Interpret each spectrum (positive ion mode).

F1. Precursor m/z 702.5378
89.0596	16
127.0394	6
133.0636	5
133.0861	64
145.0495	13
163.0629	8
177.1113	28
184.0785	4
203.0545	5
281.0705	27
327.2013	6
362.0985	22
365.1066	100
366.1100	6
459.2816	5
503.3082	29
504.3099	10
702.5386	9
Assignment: Ion formula probably C35H76NO12+. A better scan would help confirm this. It comes off at 8.1 min.

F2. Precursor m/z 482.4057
89.0611	68
90.0655	5
133.0871	100
151.0976	6	C6H15O4+
177.1123	29
178.1177	7
195.1231	4	C8H19O5+
203.0476	5
239.1511	6	C10H23O6+
283.1754	63
284.1820	5
365.1082	5
480.4616	5
480.5525	65
Assignment: C25H56NO7+; most likely C25H52O7 as [M+NH4]+. No structure assigned. Class: Organooxygen compounds. It comes off at 8.2 min.
Chance of each structure for C25H52O7 [M+NH4]+: CCCCCCCCCCCCCOCCOCCOCCOCCOCCOCCO (0.28) | CCCCCCCCCCCC(C)OCCOCCOCCOCCOCCOCCO (in silico) (0.06) | something else (0.66)

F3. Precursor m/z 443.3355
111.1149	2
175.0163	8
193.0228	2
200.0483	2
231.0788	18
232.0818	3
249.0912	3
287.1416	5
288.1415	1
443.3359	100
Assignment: Ion formula C23H48NaO6+; adduct and structure open. This ion alone may not settle the call. It comes off at 8.2 min.

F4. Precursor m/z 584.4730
89.0603	48	C4H9O2+
133.0867	100	C6H13O3+
134.0909	14
177.1145	39
365.1066	16
371.2256	54
372.2362	10
558.0159	9
Assignment: [M+NH4]+ of C30H62O9; a weak lead is CCCCCCCCCCCCCCOCCOCCOCCOCCOCCOCCOCCOCCO or something close to it. A better scan would help confirm this. It comes off at 8.5 min.
Chance of each structure for C30H62O9 [M+NH4]+: CCCCCCCCCCCCCCOCCOCCOCCOCCOCCOCCOCCOCCO (0.63) | something else (0.37)

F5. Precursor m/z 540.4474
89.0607	70
133.0867	94
134.0931	14
177.1118	31
195.0876	15	C7H15O6+
195.1240	23	C8H19O5+
203.0537	12
239.1479	12
283.1744	11
327.2021	100	C14H31O8+
328.2081	13
365.1084	17
Assignment: [M+NH4]+ of C28H58O8; a weak lead is CCCCCCCCCCCCCCOCCOCCOCCOCCOCCOCCOCCO or something close to it. Class: Organooxygen compounds. It comes off at 8.5 min.
Chance of each structure for C28H58O8 [M+NH4]+: CCCCCCCCCCCCCCOCCOCCOCCOCCOCCOCCOCCO (0.57) | something else (0.43)

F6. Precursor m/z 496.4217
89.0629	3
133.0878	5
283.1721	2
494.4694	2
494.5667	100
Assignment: Ion formula probably C26H58NO7+. A better scan would help confirm this. Some main peaks are unassigned, so the spectrum may be mixed. It comes off at 8.5 min.

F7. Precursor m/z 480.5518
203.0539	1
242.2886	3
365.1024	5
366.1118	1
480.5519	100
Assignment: Ion formula probably C33H70N+. It comes off at 9.1 min.

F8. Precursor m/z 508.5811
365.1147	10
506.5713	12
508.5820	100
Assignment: Ion formula probably C35H74N+. A better scan would help confirm this. It comes off at 9.1 min.

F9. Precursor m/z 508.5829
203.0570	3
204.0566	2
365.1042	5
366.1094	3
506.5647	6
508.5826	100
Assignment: Ion formula C35H74N+; adduct and structure open. A better scan would help confirm this. It comes off at 10.1 min.

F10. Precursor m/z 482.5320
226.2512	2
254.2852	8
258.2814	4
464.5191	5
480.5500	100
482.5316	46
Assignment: Reads as inorganic or metal-containing ion. It comes off at 10.2 min.

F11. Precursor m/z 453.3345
187.0372	100	C9H8NaO3+
188.0410	11
205.0456	4
453.3357	11	C28H46NaO3+ precursor
Assignment: Ion formula probably C28H46NaO3+. It comes off at 10.6 min.
Chance of each structure for C28H46O3 [M+Na]+: Cc1c(O)cc2c(c1C=O)OC(C)(CCCC(C)CCCC(C)CCCC(C)C)CC2 (0.11) | Cc1cc(O)c(C=O)c2c1OC(C)(CCCC(C)CCCC(C)CCCC(C)C)CC2 (0.10) | CC(=O)c1c(O)ccc2c1OC(C)(CCCC(C)CCCC(C)CCCC(C)C)CC2 (0.06) | CC(=O)c1cc2c(cc1O)OC(C)(CCCC(C)CCCC(C)CCCC(C)C)CC2 (0.04) | something else (0.69)

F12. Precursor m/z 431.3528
137.0593	9
151.0764	34	C9H11O2+
152.0807	6
165.0559	28	C9H9O3+
165.0908	11
167.0706	100	C9H11O3+
168.0754	12
175.1114	5
177.0905	5
179.0714	12	C10H11O3+
189.0891	6
193.0878	17	C11H13O3+
203.0523	6
203.1074	9	C13H15O2+
207.0995	16
217.1206	6
221.1197	10
235.1348	5	C14H19O3+
249.1507	5	C15H21O3+
365.1075	6
429.3204	4
431.3549	18	C28H47O3+ precursor
Assignment: C28H47O3+; most likely C28H46O3 as [M+H]+. No structure assigned. It comes off at 10.6 min.
Chance of each structure for C28H46O3 [M+H]+: CC1=C(C)C2=C(CCC(C)(CCCC(C)CCCC(C)CCCC(C)C)O2)C(=O)C1=O (0.11) | CC(=CCC1=C(O)C(C)=C(C)C(=O)C1=O)CCCC(C)CCCC(C)CCCC(C)C (0.06) | Cc1c(O)cc2c(c1C)OC(C)(CCCC(C)CCCC(C)CCCC(C)C)CC2=O (0.05) | Cc1c(O)cc2c(c1C=O)OC(C)(CCCC(C)CCCC(C)CCCC(C)C)CC2 (0.03) | something else (0.75)

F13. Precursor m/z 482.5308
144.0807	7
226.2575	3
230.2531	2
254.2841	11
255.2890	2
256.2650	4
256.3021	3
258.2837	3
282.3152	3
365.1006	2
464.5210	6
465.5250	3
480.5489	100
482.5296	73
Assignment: Reads as inorganic or metal-containing ion. It comes off at 10.7 min.

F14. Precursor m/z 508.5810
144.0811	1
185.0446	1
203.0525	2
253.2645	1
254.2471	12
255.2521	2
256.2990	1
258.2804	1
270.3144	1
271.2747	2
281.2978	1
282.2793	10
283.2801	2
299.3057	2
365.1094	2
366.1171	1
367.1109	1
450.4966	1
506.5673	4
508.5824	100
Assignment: Ion formula probably C35H74N+. A better scan would help confirm this. It comes off at 11.2 min.

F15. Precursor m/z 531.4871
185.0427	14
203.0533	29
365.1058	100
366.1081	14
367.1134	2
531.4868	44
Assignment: Ion formula C32H64N2NaO2+; adduct and structure open. This ion alone may not settle the call. Some main peaks are unassigned, so the spectrum may be mixed. It comes off at 11.2 min.

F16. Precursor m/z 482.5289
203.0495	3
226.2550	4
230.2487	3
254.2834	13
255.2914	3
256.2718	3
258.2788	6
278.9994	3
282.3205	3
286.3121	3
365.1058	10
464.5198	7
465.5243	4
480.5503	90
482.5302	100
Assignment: Reads as inorganic or metal-containing ion. It comes off at 11.3 min.

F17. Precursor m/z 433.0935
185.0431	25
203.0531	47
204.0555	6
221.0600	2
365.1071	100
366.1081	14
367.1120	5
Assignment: Ranked ion formulas (unconfirmed): C19H22NaO8S+, score 0.36. It comes off at 11.5 min.

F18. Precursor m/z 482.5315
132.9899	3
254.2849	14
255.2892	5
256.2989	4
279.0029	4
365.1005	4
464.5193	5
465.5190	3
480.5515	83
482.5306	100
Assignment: Reads as inorganic or metal-containing ion. It comes off at 11.7 min.

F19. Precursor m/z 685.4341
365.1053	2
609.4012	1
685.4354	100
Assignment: Ion formula probably C42H63NaO4P+. This ion alone may not settle the call. It comes off at 11.8 min.

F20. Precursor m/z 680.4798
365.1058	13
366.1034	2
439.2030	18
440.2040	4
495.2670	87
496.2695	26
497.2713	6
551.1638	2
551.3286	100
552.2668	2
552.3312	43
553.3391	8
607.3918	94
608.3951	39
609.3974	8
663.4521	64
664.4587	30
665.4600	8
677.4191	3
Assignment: Ion formula probably C42H67NO4P+. It comes off at 11.8 min.

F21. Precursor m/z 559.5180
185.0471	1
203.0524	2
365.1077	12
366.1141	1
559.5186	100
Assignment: Ion formula C34H68N2NaO2+; adduct and structure open. This ion alone may not settle the call. It comes off at 11.9 min.

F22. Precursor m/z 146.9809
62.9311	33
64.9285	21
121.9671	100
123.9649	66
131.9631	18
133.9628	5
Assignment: Reads as inorganic or metal-containing ion. It comes off at 11.9 min.

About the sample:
Source given for the study: food metagenome
Instrument: maXis
Material: beverage
Extract: ethanol-water
Method: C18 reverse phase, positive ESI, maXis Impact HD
Title: GFOP - Food - Plate1-26;28
Tags: Food, Global FoodOmics, GFOP, Beverage
